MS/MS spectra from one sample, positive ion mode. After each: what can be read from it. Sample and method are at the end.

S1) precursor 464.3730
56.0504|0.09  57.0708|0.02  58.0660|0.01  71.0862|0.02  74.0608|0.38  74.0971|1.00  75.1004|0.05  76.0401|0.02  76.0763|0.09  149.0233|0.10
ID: Small ions: 76.0763 C3H10NO+, 74.0971 C4H12N+, 74.0608 C3H8NO+. It comes off at 42.7 min.

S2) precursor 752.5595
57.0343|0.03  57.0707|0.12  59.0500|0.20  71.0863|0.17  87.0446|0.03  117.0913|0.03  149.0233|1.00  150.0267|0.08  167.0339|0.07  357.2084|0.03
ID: Small ions: 71.0863 C5H11+, 59.0500 C3H7O+, 57.0707 C4H9+. It comes off at 42.7 min.

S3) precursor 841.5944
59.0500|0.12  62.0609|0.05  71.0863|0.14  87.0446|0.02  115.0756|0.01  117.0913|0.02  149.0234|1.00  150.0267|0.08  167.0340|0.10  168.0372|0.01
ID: Small ions: 71.0863 C5H11+, 62.0609 C2H8NO+, 59.0500 C3H7O+. It comes off at 42.8 min.

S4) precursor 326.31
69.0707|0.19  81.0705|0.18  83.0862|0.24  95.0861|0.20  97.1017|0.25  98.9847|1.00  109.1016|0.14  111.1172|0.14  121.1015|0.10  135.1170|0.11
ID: Small ions: 121.1015 C9H13+, 111.1172 C8H15+, 109.1016 C8H13+, 97.1017 C7H13+, 95.0861 C7H11+, 83.0862 C6H11+, 81.0705 C6H9+, 69.0707 C5H9+. It comes off at 42.8 min.

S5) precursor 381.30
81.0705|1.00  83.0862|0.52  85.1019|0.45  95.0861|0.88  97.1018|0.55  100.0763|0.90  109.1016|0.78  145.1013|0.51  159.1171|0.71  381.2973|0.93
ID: Small ions: 159.1171 C12H15+, 145.1013 C11H13+, 109.1016 C8H13+, 100.0763 C5H10NO+, 97.1018 C7H13+, 95.0861 C7H11+, 85.1019 C6H13+, 83.0862 C6H11+, 81.0705 C6H9+. It comes off at 42.8 min.

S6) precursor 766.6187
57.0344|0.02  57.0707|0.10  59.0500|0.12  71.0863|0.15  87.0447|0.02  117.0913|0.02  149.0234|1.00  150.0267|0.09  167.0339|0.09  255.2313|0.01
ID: Small ions: 71.0863 C5H11+, 59.0500 C3H7O+. It comes off at 42.8 min.

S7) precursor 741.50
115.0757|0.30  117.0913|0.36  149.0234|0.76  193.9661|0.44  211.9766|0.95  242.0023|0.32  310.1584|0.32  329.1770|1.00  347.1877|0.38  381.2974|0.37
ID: Small ions: 117.0913 C6H13O2+, 115.0757 C6H11O2+. It comes off at 42.8 min.

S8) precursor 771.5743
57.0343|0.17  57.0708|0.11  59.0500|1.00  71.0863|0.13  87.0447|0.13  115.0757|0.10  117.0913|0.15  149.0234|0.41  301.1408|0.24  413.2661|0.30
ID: Small ions: 117.0913 C6H13O2+, 115.0757 C6H11O2+, 87.0447 C4H7O2+, 71.0863 C5H11+, 59.0500 C3H7O+, 57.0343 C3H5O+. It comes off at 42.8 min.

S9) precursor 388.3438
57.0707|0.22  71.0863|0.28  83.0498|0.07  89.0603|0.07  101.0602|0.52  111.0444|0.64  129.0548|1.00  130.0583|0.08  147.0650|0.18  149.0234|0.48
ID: Small ions: 129.0548 C6H9O3+, 111.0444 C6H7O2+, 101.0602 C5H9O2+, 89.0603 C4H9O2+, 83.0498 C5H7O+, 71.0863 C5H11+, 57.0707 C4H9+. It comes off at 42.9 min.

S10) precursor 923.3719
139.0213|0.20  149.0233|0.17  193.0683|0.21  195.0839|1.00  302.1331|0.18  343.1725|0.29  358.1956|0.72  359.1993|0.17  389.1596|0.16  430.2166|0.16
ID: Unassigned. It comes off at 42.9 min.

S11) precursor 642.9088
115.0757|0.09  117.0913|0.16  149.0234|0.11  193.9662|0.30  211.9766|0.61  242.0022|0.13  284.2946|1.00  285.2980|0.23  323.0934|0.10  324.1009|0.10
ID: Small ions: 117.0913 C6H13O2+, 115.0757 C6H11O2+. It comes off at 42.9 min.

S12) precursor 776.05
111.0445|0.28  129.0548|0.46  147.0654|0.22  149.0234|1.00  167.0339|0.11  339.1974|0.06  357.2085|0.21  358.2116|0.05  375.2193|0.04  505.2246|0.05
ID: Small ions: 129.0548 C6H9O3+, 111.0445 C6H7O2+. It comes off at 42.9 min.

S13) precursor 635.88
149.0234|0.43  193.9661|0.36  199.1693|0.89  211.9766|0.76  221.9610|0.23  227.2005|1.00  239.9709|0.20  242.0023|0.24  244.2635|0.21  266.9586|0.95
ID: No confident match or formula. It comes off at 42.9 min.

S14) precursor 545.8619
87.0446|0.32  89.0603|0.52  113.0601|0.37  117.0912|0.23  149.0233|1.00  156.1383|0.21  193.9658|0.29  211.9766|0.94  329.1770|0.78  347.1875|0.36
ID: Small ions: 117.0912 C6H13O2+, 113.0601 C6H9O2+, 89.0603 C4H9O2+, 87.0446 C4H7O2+. Commonly read as 89.0603 (polyethylene glycol unit), though other structures fit. It comes off at 42.9 min.

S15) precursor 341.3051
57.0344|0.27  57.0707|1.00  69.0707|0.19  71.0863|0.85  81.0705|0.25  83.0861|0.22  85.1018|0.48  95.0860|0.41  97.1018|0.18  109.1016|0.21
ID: Small ions: 109.1016 C8H13+, 97.1018 C7H13+, 95.0860 C7H11+, 85.1018 C6H13+, 83.0861 C6H11+, 81.0705 C6H9+, 71.0863 C5H11+, 69.0707 C5H9+. It comes off at 42.9 min.

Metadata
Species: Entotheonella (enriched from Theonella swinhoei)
MS platform: Q Exactive
Study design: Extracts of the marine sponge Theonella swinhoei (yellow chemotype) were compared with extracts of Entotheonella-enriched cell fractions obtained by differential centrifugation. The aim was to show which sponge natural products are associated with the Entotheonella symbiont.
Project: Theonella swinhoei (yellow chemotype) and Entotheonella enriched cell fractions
